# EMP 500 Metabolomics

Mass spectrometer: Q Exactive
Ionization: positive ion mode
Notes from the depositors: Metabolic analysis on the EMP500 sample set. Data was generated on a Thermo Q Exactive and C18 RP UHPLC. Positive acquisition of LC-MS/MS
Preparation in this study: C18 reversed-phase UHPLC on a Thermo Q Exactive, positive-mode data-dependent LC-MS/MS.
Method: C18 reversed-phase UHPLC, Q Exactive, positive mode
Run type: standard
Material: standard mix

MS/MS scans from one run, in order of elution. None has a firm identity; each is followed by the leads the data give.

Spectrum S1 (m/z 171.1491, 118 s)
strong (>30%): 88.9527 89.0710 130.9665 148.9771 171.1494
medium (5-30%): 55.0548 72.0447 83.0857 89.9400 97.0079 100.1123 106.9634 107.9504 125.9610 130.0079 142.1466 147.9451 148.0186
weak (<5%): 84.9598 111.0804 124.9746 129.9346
Best ion formula, uncertain: C9H19N2O+. Much of the strong signal is not assigned to this ion.

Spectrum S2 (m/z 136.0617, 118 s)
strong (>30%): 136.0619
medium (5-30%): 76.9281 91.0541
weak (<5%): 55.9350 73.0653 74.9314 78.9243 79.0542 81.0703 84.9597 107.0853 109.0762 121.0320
Best ion formula, uncertain: C5H6N5+.

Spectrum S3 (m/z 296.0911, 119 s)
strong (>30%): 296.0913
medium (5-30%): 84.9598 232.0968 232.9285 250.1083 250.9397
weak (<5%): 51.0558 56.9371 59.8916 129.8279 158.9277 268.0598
Reads as inorganic or metal-containing ion. This scan alone may not settle the call.

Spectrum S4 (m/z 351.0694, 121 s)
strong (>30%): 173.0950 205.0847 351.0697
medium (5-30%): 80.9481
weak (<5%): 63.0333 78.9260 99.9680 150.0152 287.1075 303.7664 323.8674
Candidate ion formulas, none certain: C10H16N4O8P+ 0.16. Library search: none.

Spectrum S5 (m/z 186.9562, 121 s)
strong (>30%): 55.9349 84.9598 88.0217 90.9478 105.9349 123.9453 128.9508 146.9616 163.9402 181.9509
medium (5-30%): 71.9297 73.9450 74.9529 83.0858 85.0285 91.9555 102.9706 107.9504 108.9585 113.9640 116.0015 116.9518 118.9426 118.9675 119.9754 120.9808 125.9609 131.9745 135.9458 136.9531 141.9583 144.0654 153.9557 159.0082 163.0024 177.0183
Reads as inorganic or metal-containing ion.

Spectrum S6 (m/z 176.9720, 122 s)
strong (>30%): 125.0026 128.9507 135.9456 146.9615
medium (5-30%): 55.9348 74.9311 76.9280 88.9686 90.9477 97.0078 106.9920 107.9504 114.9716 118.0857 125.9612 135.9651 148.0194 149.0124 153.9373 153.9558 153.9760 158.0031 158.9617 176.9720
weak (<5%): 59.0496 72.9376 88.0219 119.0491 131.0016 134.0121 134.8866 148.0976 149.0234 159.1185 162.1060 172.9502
Reads as inorganic or metal-containing ion.

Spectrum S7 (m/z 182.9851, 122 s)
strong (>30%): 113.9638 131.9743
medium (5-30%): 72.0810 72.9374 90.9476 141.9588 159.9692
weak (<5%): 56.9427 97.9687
Reads as inorganic or metal-containing ion.

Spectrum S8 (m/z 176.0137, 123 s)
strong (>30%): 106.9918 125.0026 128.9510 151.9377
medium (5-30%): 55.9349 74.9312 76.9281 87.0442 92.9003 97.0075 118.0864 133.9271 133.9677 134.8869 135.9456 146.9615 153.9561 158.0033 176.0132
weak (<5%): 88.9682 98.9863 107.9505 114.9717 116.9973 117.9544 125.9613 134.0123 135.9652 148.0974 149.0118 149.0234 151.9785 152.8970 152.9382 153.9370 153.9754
Reads as inorganic or metal-containing ion. This scan alone may not settle the call.

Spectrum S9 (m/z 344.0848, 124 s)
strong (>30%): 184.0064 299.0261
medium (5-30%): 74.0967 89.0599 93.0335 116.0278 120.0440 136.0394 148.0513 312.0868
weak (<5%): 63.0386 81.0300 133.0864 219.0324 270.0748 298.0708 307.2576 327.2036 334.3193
Low-mass fragments fit 93.0335 C6H5O+, 89.0599 C4H9O2+, 74.0967 C4H12N+. Formula: undetermined. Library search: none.

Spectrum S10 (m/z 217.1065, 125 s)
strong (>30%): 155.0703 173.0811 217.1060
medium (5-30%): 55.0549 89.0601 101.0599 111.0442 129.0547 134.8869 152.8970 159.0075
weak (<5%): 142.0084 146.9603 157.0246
Precursor loses C6H10O5 to 55.0549. Candidate ion formulas, none certain: C10H17O5+ 0.60. The first would be C10H16O5 as [M+H]+. If C10H17O5+: assigned ions: 173.0811 C8H13O4+, 155.0703 C8H11O3+, 129.0547 C6H9O3+, 111.0442 C6H7O2+, 101.0599 C5H9O2+, 89.0601 C4H9O2+, 55.0549 C4H7+. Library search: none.

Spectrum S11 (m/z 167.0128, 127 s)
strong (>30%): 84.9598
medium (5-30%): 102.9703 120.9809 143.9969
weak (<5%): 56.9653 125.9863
Reads as inorganic or metal-containing ion.

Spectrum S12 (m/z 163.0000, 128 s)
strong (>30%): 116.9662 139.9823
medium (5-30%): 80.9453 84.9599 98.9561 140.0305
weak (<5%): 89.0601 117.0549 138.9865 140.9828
Reads as inorganic or metal-containing ion.

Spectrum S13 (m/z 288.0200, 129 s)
strong (>30%): 108.0443 [C6H6NO+] 156.0113 [C6H6NO2S+]
medium (5-30%): 92.0494 [C6H6N+] 109.0477 157.0149 158.0067
weak (<5%): 65.0389 68.0498 [C4H6N+] 93.0527 110.0599 [C6H8NO+] 132.0137 288.0199 [C10H11ClN3O3S+ (precursor)]
[M+H]+ of C10H10ClN3O3S; best candidate, uncertain: Cc1onc(NS(=O)(=O)c2ccc(N)cc2)c1Cl.
Chance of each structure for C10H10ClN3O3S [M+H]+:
  Cc1onc(NS(=O)(=O)c2ccc(N)cc2)c1Cl 0.67
  none of these 0.33

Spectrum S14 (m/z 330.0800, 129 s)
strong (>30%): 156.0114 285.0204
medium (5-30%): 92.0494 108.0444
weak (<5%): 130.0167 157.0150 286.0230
Low-mass fragments fit 108.0444 C6H6NO+, 92.0494 C6H6N+. Formula: undetermined. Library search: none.

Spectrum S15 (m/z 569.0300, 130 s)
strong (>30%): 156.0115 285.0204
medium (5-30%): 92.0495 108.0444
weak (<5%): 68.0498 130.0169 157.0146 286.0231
Possibly a dimer of the ion at 285.0204. Low-mass fragments fit 108.0444 C6H6NO+, 92.0495 C6H6N+. Formula: undetermined. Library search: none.

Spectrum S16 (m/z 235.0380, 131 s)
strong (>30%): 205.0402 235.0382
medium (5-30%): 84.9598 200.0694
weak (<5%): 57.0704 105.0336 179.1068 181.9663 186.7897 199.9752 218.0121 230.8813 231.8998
Best ion formula, uncertain: C10H8ClN4O+. This spectrum alone may not be enough to confirm it.
